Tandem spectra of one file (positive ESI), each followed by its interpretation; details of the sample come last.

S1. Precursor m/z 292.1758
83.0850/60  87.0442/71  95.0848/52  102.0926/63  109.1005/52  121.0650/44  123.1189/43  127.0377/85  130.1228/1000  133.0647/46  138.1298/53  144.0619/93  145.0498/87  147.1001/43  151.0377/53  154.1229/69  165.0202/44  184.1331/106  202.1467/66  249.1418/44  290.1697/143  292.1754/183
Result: Best ion formula, uncertain: C14H22N5O2+. This scan alone may not settle the call. Observed at 171 s.
Annotated peaks: 83.0850 C6H11+ | 87.0442 C4H7O2+ | 95.0848 C7H11+ | 109.1005 C8H13+ | 121.0650 C8H9O+ | 130.1228 C7H16NO+ | 133.0647 C9H9O+ | 145.0498 C7H5N4+ | 154.1229 C9H16NO+ | 184.1331 C10H18NO2+ | 292.1754 precursor

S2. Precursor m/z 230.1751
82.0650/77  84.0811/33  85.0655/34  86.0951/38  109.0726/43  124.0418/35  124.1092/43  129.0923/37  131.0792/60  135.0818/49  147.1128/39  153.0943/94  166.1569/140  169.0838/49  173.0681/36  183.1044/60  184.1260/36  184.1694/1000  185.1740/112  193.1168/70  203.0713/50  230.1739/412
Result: Likely formula C12H23NO3 ([M+H]+, ion C12H24NO3+). Observed at 173 s.
Annotated peaks: 82.0650 C5H8N+ | 184.1694 C11H22NO+ (loss of CH2O2) | 230.1739 precursor

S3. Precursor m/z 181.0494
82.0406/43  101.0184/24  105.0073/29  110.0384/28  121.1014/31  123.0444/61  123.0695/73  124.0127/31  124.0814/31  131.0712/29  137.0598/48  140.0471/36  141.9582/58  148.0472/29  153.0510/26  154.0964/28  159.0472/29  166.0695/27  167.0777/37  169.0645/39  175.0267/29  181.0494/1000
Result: Best ion formula, uncertain: C9H9O4+. Observed at 174 s.

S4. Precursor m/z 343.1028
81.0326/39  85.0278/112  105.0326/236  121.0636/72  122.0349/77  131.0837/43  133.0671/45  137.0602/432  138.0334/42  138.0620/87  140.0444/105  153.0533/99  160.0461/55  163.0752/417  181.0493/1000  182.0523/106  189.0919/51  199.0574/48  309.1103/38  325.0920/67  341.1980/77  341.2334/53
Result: Tentatively COc1cc(C(=O)OCC2OC(O)C(O)C(O)C2O)cc(OC)c1O or a related isomer (C15H20O10, [M+H-H2O]+). This scan alone may not settle the call. Observed at 174 s.
Chance of each structure for C15H20O10 [M+H-H2O]+: 24% COc1cc(C(=O)OCC2OC(O)C(O)C(O)C2O)cc(OC)c1O | 7% Benzoic acid + 1O, 2MeO, O-Hex, COc1cc(C(=O)OC2OC(CO)C(O)C(O)C2O)cc(OC)c1O | 4% COc1cc(C(=O)OC2C(O)OC(CO)C(O)C2O)cc(OC)c1O | 3% COc1cc(C(=O)OC2C(O)C(O)OC(CO)C2O)cc(OC)c1O (in silico) | 62% not listed
Annotated peaks: 85.0278 C4H5O2+ | 105.0326 C7H5O+ | 121.0636 C8H9O+ | 137.0602 C8H9O2+ | 153.0533 C8H9O3+ | 163.0752 C10H11O2+ | 181.0493 C9H9O4+

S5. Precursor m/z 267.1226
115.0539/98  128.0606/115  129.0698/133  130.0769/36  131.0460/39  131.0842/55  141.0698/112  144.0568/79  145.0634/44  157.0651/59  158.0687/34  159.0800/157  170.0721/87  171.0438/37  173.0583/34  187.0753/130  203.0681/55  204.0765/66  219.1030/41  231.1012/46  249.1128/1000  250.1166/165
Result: Likely formula C14H18O5 ([M+H]+, ion C14H19O5+). Observed at 175 s.

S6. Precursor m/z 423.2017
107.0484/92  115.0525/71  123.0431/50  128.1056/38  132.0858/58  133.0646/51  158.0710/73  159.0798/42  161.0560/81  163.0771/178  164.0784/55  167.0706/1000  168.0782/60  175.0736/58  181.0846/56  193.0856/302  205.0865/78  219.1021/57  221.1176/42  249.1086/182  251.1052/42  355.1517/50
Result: [M+H]+ of C22H30O8; best candidate, uncertain: 5,5'-Dimethoxysecoisolariciresinol, COc1cc(CC(CO)C(CO)Cc2cc(OC)c(O)c(OC)c2)cc(OC)c1O. This scan alone may not settle the call. Observed at 175 s.
Chance of each structure for C22H30O8 [M+H]+: 51% 5,5'-Dimethoxysecoisolariciresinol, COc1cc(CC(CO)C(CO)Cc2cc(OC)c(O)c(OC)c2)cc(OC)c1O | 49% not listed
Annotated peaks: 107.0484 C7H7O+ | 123.0431 C7H7O2+ | 133.0646 C9H9O+ | 159.0798 C11H11O+ | 167.0706 C9H11O3+ | 181.0846 C10H13O3+ | 193.0856 C11H13O3+ | 355.1517 C21H23O5+ (loss of CH8O3)

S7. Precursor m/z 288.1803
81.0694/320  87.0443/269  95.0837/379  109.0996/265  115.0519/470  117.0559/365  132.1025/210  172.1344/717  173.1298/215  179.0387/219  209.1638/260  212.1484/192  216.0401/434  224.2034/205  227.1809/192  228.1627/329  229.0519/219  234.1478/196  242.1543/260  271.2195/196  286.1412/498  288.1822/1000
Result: Losses from the precursor: 3 H2O to 234.1478. By mass alone: 87.0443 C4H7O2+, 81.0694 C6H9+. Observed at 175 s.

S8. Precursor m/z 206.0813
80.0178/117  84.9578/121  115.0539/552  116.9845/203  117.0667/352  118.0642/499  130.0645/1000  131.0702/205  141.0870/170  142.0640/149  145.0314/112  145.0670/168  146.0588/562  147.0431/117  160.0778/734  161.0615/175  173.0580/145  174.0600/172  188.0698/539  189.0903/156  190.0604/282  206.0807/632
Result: [M+H]+ of C11H11NO3, probably Indolelactic acid, O=C(O)C(O)Cc1c[nH]c2ccccc12. This scan alone may not settle the call. Observed at 176 s.
Chance of each structure for C11H11NO3 [M+H]+: 73% Indolelactic acid, O=C(O)C(O)Cc1c[nH]c2ccccc12 | 3% 2-hydroxy-3-(1H-indol-6-yl)propanoic acid, O=C(O)C(O)Cc1ccc2cc[nH]c2c1 | 24% not listed
Annotated peaks: 115.0539 C9H7+ (loss of C2H5NO3) | 118.0642 C8H8N+ from *c1c[nH]c2ccccc12 | 130.0645 C9H8N+ indolylmethyl (quinolinium) | 142.0640 C10H8N+ (loss of CH2O2 + H2O) | 146.0588 C9H8NO+ (loss of C2H4O2) | 147.0431 C9H7O2+ (loss of C2H5NO) | 188.0698 C11H10NO2+ (loss of H2O) | 206.0807 precursor

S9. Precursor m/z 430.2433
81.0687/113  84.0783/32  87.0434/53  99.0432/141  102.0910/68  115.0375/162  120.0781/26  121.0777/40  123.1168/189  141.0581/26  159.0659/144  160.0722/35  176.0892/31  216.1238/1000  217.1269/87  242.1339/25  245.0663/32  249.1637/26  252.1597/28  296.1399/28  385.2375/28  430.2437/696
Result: Best ion formula, uncertain: C21H36NO8+. This spectrum alone may not be enough to confirm it. Observed at 176 s.

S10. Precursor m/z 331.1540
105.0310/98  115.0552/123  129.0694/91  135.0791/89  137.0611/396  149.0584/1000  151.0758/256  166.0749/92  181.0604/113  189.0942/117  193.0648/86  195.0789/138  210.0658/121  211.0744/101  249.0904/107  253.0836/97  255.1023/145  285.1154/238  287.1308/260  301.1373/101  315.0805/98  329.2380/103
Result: Ion formula C19H23O5+; adduct and structure open. Observed at 177 s.

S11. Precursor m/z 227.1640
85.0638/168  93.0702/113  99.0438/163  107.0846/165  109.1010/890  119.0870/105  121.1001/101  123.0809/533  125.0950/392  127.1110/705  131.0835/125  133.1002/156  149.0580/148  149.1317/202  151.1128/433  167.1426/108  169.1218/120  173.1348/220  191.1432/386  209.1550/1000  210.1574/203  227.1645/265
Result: Likely formula C13H22O3 ([M+H]+, ion C13H23O3+). Observed at 178 s.
Chance of each structure for C13H22O3 [M+H]+: 19% 6,6-dimethyl-2,5,10-undecanetrione, CC(=O)CCCC(C)(C)C(=O)CCC(C)=O | 81% not listed
Annotated peaks: 85.0638 C5H9O+ | 93.0702 C7H9+ | 99.0438 C5H7O2+ | 107.0846 C8H11+ | 109.1010 C8H13+ | 121.1001 C9H13+ | 123.0809 C8H11O+ | 125.0950 C8H13O+ | 127.1110 C8H15O+ | 133.1002 C10H13+ (loss of C3H10O3) | 149.1317 C11H17+ (loss of C2H6O3) | 167.1426 C11H19O+ (loss of C2H4O2) | 169.1218 C10H17O2+ (loss of C3H6O) | 191.1432 C13H19O+ (loss of 2 H2O) | 227.1645 precursor

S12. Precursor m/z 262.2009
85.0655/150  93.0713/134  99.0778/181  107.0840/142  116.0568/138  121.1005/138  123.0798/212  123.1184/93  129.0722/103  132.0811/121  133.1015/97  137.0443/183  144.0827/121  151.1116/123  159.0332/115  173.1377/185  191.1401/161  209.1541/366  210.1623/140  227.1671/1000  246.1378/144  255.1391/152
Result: Best ion formula, uncertain: C13H28NO4+. This scan alone may not settle the call. Observed at 179 s.

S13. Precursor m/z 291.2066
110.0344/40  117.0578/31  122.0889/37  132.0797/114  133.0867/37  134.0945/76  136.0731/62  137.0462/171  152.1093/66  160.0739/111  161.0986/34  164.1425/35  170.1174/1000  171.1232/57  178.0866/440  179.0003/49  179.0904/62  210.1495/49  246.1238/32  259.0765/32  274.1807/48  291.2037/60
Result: Likely formula C17H26N2O2 ([M+H]+, ion C17H27N2O2+). This scan alone may not settle the call. Observed at 180 s.
Chance of each structure for C17H26N2O2 [M+H]+: 11% CN(CCC1CNCCC1CC(=O)O)Cc1ccccc1 | 89% not listed
Annotated peaks: 132.0797 C9H10N+ | 137.0462 C7H7NO2+• | 170.1174 C9H16NO2+ | 178.0866 C10H12NO2+ | 291.2037 precursor

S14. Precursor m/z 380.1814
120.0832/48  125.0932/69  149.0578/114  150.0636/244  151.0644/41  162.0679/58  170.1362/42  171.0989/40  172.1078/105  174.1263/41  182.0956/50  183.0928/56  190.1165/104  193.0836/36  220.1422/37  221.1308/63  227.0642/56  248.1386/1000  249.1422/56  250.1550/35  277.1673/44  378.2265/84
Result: Best ion formula, uncertain: C18H26N3O6+. Observed at 180 s.
Annotated peaks: 149.0578 C7H7N3O+• | 172.1078 C7H14N3O2+ | 174.1263 C12H16N+ | 182.0956 C13H12N+ | 221.1308 C17H17+ | 248.1386 C13H18N3O2+

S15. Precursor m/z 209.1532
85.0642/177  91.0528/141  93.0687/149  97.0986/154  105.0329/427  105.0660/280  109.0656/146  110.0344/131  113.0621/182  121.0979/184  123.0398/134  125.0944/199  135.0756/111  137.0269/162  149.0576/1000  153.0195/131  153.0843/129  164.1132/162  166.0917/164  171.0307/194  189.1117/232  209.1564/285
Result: Ion formula C13H21O2+; adduct and structure open. This scan alone may not settle the call. Much of the strong signal is not assigned to this ion. Observed at 180 s.

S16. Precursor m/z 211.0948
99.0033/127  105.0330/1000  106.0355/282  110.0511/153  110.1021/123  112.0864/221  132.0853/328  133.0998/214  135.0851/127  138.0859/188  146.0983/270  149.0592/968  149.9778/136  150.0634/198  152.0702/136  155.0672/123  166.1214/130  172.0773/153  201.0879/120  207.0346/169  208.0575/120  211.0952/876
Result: By mass alone: 152.0702 C8H10NO2+, 112.0864 C5H10N3+. Observed at 181 s.

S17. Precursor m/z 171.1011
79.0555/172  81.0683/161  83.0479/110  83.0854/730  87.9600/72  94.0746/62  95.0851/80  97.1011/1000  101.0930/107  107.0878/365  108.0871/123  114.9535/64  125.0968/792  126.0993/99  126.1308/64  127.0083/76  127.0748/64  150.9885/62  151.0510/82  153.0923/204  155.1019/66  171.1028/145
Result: Ion formula C9H15O3+; adduct and structure open. This scan alone may not settle the call. Observed at 181 s.

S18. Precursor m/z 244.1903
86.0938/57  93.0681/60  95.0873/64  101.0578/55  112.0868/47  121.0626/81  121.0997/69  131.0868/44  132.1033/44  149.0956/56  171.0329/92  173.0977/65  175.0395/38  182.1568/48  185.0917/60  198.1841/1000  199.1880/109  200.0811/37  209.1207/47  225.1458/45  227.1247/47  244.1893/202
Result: Likely formula C13H25NO3 ([M+H]+, ion C13H26NO3+). Observed at 181 s.
Annotated peaks: 149.0956 C10H13O+ (loss of C3H13NO2) | 198.1841 C12H24NO+ (loss of CH2O2) | 244.1893 precursor

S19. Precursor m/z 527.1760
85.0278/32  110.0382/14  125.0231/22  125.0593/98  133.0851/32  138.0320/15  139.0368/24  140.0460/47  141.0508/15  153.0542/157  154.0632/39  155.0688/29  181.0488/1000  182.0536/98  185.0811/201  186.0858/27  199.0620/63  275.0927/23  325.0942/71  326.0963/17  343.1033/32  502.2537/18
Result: Tentatively COc1cc(C(=O)OCC2OC(Oc3cc(OC)c(OC)c(OC)c3)C(O)C(O)C2O)cc(OC)c1O or a related isomer (C24H30O13, [M+H]+). Observed at 182 s.
Chance of each structure for C24H30O13 [M+H]+: 12% COc1cc(C(=O)OCC2OC(Oc3cc(OC)c(OC)c(OC)c3)C(O)C(O)C2O)cc(OC)c1O | 4% COc1cc(OC)c(OC2OC(COC(=O)c3cc(OC)c(O)c(OC)c3)C(O)C(O)C2O)c(OC)c1 (in silico) | 84% not listed
Annotated peaks: 125.0593 C7H9O2+ | 153.0542 C8H9O3+ | 181.0488 C9H9O4+ | 185.0811 C9H13O4+

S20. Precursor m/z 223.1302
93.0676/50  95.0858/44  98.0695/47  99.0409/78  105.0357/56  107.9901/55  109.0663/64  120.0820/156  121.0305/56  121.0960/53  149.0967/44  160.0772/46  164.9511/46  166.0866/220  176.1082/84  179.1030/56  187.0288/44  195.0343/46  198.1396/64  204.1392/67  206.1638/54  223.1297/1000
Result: By mass alone: 95.0858 C7H11+. Observed at 182 s.

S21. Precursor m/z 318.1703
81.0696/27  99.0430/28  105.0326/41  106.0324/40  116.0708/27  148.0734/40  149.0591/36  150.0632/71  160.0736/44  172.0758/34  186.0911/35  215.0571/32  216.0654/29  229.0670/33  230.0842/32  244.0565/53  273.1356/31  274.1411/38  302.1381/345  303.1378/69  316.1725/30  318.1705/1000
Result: Best ion formula, uncertain: C18H24NO4+. This scan alone may not settle the call. Observed at 183 s.
Annotated peaks: 81.0696 C6H9+ | 99.0430 C5H7O2+ | 105.0326 C7H5O+ | 116.0708 C5H10NO2+ | 149.0591 C9H9O2+ | 172.0758 C11H10NO+ | 186.0911 C12H12NO+ | 216.0654 C12H10NO3+ | 302.1381 C17H20NO4+ (loss of CH4) | 318.1705 precursor

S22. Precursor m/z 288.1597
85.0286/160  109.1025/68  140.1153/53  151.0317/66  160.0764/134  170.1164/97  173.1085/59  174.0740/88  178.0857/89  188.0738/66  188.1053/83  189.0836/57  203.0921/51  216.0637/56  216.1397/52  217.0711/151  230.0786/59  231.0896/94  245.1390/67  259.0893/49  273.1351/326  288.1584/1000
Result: Ion formula C17H22NO3+; adduct and structure open. Observed at 183 s.

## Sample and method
Source: Homo sapiens
Instrument: maXis
Extract: 90% EtOH
Material: stool
Treatment: antibiotic use within <6 months
Clinical group: vaginal birth
Title: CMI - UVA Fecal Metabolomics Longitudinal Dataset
Keywords: CMI, GNPS, Fecal, Metabolomics
